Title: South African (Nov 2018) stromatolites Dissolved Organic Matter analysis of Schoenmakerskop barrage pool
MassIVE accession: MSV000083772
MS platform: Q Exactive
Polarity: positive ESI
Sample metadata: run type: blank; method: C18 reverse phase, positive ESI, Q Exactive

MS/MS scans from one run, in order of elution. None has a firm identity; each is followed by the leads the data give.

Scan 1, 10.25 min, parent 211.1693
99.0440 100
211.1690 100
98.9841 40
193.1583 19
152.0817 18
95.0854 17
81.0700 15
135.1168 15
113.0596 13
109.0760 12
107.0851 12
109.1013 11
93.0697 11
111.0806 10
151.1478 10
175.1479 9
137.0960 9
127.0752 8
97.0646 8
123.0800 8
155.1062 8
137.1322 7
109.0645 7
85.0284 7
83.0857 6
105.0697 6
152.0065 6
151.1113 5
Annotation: Likely formula C13H22O2 ([M+H]+, ion C13H23O2+). Estimated probability 0.85.

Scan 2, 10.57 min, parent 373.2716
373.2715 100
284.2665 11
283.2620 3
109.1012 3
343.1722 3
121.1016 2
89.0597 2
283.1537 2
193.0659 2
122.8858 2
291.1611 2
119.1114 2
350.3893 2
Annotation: By mass alone: 121.1016 C9H13+, 109.1012 C8H13+, 89.0597 C4H9O2+.

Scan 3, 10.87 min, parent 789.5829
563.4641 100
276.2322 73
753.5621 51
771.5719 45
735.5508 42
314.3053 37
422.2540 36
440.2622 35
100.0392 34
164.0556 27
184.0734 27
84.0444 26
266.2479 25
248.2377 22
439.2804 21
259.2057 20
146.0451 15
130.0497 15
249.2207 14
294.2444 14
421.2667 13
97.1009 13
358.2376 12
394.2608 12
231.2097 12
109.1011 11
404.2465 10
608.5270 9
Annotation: Precursor loses H2O to 771.5719, 2 H2O to 753.5621, 3 H2O to 735.5508. By mass alone: 146.0451 C5H8NO4+, 130.0497 C5H8NO3+, 100.0392 C4H6NO2+, 97.1009 C7H13+, 84.0444 C4H6NO+.

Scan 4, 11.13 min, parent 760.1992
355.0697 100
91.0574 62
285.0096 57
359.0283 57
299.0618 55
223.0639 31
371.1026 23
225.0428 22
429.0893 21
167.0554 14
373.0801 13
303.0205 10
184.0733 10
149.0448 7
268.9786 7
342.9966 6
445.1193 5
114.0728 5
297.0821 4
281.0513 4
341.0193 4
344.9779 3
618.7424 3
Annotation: Reads as siloxane background ion. Estimated probability 0.95.

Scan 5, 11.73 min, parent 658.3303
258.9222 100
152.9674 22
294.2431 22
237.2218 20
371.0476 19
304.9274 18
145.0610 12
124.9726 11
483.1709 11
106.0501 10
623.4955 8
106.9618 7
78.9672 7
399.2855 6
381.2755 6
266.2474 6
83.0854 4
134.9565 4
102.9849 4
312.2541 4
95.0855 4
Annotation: By mass alone: 145.0610 C5H9N2O3+, 106.0501 C3H8NO3+.

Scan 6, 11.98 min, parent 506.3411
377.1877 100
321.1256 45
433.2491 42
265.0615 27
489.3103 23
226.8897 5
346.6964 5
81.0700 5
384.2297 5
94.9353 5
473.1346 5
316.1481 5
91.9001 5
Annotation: Tentatively bis(2,4-ditert-butylphenyl) methyl phosphate, COP(=O)(Oc1ccc(C(C)(C)C)cc1C(C)(C)C)Oc1ccc(C(C)(C)C)cc1C(C)(C)C (C29H45O4P, [M+NH4]+). Estimated probability 0.64.
Possible structures for C29H45O4P [M+NH4]+ (probability): bis(2,4-ditert-butylphenyl) methyl phosphate, COP(=O)(Oc1ccc(C(C)(C)C)cc1C(C)(C)C)Oc1ccc(C(C)(C)C)cc1C(C)(C)C (64%); none of these (36%)

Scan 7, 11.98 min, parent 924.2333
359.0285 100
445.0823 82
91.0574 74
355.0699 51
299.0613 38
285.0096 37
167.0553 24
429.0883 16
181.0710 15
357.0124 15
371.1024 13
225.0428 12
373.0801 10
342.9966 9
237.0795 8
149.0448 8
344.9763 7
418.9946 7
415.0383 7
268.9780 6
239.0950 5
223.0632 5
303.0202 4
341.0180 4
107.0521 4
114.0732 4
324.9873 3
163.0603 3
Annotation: Reads as siloxane background ion. Estimated probability 0.95.

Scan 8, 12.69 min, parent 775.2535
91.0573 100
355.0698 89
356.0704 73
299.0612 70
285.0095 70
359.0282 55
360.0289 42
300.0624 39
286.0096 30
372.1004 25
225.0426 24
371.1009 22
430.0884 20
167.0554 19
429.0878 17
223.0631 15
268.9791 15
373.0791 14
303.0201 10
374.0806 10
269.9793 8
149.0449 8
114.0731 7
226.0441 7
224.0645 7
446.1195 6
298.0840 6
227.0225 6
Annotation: Reads as siloxane background ion. Estimated probability 0.95.
